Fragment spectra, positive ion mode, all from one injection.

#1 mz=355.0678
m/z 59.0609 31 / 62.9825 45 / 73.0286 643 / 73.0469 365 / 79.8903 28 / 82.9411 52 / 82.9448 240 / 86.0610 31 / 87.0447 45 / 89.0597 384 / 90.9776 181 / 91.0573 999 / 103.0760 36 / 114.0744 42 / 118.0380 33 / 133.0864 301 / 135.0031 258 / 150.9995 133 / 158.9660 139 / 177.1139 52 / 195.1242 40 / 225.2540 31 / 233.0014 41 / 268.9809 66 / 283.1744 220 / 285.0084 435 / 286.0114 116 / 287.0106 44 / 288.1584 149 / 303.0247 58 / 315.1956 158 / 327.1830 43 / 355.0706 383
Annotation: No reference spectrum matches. No confident formula. Eluted at 0.2 min.

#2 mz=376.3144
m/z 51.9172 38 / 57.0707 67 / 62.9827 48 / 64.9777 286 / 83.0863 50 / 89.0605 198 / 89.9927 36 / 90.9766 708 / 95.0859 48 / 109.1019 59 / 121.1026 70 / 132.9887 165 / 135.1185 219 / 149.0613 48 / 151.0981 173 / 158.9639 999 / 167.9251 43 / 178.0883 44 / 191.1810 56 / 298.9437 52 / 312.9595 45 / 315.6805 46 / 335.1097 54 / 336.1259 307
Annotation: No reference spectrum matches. No confident formula. Eluted at 0.3 min.

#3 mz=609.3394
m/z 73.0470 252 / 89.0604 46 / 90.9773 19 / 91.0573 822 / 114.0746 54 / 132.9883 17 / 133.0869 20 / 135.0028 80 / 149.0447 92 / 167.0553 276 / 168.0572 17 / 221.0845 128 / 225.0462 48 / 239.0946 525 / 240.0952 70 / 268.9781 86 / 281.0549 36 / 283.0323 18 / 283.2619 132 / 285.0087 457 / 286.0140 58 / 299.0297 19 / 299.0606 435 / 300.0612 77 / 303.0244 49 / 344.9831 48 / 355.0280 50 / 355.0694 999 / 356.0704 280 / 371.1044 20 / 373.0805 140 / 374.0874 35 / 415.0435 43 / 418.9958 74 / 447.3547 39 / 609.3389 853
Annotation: Reads as siloxane background ion. Estimated probability 0.95. Eluted at 0.3 min.

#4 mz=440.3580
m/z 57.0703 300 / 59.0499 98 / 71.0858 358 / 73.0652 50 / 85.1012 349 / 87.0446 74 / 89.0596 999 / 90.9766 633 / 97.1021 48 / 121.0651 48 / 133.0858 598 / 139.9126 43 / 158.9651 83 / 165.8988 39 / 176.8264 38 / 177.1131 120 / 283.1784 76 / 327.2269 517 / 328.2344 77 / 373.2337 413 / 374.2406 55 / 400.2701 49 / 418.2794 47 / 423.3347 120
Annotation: Likely formula C22H46O7 ([M+NH4]+, ion C22H50NO7+). Estimated probability 0.85. Eluted at 0.2 min.
Candidates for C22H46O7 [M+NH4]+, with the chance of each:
CCCCCCCCCCOCCOCCOCCOCCOCCOCCO: 17%
CC(C)CCCCCCCOCCOCCOCCOCCOCCOCCO: 4%
not listed: 79%
Annotated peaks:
m/z 423.3347 C22H47O7+ (loss of NH3)
m/z 177.1131 C8H17O4+
m/z 133.0858 C6H13O3+
m/z 121.0651 C8H9O+
m/z 97.1021 C7H13+
m/z 89.0596 C4H9O2+
m/z 87.0446 C4H7O2+
m/z 85.1012 C6H13+
m/z 73.0652 C4H9O+
m/z 71.0858 C5H11+
m/z 59.0499 C3H7O+
m/z 57.0703 C4H9+

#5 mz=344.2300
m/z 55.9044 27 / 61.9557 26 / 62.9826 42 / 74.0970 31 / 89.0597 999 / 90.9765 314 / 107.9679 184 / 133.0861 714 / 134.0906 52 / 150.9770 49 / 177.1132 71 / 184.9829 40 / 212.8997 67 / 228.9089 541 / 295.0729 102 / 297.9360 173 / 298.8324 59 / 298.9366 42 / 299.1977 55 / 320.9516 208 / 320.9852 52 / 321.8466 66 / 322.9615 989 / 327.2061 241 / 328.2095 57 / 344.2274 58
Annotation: Ion formula probably C18H31N3NaO2+. Some main peaks are unassigned, so the spectrum may be mixed. Eluted at 0.3 min.

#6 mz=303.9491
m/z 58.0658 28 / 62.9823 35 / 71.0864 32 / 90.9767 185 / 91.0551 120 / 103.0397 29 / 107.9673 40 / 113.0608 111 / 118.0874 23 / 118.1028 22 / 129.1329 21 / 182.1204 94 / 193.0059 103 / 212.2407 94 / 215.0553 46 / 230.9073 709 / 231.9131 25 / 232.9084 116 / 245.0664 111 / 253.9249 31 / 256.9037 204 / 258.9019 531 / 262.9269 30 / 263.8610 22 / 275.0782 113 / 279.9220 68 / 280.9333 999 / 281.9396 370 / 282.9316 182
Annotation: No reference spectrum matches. No confident formula. Eluted at 0.3 min.

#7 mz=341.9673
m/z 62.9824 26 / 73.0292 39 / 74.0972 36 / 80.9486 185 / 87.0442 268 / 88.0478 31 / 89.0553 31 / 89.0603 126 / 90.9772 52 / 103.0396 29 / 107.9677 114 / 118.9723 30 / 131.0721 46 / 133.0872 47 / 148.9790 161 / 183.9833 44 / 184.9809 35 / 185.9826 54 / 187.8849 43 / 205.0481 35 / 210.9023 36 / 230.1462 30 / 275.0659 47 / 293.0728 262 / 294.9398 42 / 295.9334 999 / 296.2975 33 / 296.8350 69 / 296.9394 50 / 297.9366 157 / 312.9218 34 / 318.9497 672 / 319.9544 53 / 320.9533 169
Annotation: Reads as inorganic or metal-containing ion. Estimated probability 0.80. Eluted at 0.3 min.

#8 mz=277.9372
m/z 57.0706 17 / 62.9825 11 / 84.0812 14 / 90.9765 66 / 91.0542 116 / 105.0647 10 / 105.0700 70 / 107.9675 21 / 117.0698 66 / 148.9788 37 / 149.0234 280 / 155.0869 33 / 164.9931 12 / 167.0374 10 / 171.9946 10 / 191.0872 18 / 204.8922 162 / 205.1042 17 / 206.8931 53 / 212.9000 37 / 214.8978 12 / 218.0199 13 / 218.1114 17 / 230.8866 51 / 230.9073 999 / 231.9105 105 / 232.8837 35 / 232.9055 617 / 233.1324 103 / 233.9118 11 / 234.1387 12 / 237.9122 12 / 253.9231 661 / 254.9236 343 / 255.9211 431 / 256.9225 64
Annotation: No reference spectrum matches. No confident formula. Eluted at 0.2 min.

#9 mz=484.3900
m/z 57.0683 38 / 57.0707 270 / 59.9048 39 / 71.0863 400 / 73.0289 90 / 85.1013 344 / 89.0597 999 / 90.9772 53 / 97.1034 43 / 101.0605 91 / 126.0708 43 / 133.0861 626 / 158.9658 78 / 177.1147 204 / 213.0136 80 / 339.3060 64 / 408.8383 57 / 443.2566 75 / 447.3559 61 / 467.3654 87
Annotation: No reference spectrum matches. No confident formula. Eluted at 0.2 min.

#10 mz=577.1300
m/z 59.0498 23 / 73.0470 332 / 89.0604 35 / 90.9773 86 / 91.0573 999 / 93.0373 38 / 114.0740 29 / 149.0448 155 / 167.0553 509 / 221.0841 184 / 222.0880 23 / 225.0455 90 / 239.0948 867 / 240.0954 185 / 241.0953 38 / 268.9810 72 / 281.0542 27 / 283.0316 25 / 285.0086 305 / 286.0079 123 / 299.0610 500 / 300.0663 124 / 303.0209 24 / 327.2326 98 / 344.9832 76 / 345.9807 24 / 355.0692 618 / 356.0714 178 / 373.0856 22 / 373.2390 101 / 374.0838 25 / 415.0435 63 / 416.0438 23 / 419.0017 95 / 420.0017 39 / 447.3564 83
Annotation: Reads as siloxane background ion. Estimated probability 0.95. Eluted at 0.2 min.

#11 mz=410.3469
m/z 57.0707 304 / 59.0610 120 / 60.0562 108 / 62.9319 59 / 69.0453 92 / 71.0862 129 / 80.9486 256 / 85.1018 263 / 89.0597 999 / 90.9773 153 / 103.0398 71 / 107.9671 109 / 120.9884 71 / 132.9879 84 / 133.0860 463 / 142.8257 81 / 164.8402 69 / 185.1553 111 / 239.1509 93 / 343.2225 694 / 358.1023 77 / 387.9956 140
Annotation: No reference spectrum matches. No confident formula. Eluted at 0.3 min.

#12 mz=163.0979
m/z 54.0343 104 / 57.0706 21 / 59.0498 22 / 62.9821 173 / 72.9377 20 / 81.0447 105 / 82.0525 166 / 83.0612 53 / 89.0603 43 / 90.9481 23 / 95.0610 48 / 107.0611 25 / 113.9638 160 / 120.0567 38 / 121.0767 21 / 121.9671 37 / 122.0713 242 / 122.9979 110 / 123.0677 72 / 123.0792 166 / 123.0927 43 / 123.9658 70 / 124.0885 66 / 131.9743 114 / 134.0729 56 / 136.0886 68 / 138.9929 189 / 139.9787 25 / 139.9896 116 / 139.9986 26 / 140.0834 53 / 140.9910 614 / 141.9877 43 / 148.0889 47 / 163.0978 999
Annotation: Ion formula probably C8H11N4+. Eluted at 0.1 min.

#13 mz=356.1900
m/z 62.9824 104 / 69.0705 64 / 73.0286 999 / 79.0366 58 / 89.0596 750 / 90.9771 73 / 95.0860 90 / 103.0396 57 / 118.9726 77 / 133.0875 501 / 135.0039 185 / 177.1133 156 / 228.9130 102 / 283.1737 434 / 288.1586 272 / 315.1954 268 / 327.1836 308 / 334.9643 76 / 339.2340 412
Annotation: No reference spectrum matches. Formula candidates: C18H30NO4S+ (56% of fragment height); C14H30NO9+ (56% of fragment height). Eluted at 0.3 min.

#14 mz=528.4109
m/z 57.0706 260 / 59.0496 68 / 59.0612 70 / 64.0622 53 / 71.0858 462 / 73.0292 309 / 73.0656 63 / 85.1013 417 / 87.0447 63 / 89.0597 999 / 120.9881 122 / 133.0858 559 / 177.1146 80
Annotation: [M+NH4]+ of C26H54O9; a weak lead is CCCCCCCCCCOCCOCCOCCOCCOCCOCCOCCOCCO or something close to it. Estimated probability 0.53. Eluted at 0.3 min.
Candidates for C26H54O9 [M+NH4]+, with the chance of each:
CCCCCCCCCCOCCOCCOCCOCCOCCOCCOCCOCCO: 40%
not listed: 60%
Annotated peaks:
m/z 133.0858 C6H13O3+
m/z 89.0597 C4H9O2+
m/z 87.0447 C4H7O2+
m/z 85.1013 C6H13+
m/z 73.0656 C4H9O+
m/z 73.0292 C3H5O2+
m/z 71.0858 C5H11+
m/z 59.0496 C3H7O+
m/z 57.0706 C4H9+

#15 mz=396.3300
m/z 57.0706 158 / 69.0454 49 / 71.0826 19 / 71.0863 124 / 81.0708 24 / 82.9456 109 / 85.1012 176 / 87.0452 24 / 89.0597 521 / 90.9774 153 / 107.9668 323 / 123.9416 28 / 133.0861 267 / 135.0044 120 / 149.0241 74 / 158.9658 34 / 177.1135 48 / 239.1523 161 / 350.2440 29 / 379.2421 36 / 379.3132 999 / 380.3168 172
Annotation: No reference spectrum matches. No confident formula. Eluted at 0.2 min.

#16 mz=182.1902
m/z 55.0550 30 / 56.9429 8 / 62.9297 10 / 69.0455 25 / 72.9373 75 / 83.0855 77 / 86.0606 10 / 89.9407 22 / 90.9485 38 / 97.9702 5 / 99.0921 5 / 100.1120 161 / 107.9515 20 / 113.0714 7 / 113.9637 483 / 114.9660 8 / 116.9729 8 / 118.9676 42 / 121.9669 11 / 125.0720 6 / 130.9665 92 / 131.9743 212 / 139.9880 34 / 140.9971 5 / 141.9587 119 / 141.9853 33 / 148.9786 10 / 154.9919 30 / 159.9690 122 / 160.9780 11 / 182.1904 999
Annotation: Ion formula C12H24N+; adduct and structure open. Eluted at 0.2 min.

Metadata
MS platform: Q Exactive
Study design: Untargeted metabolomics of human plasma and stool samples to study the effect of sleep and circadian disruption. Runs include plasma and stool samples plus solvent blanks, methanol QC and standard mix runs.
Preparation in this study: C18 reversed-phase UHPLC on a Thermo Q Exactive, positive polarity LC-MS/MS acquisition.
Run type: pooled QC
Method: C18 RP-UHPLC, positive mode, Q Exactive
Title: ONR HumanStudy
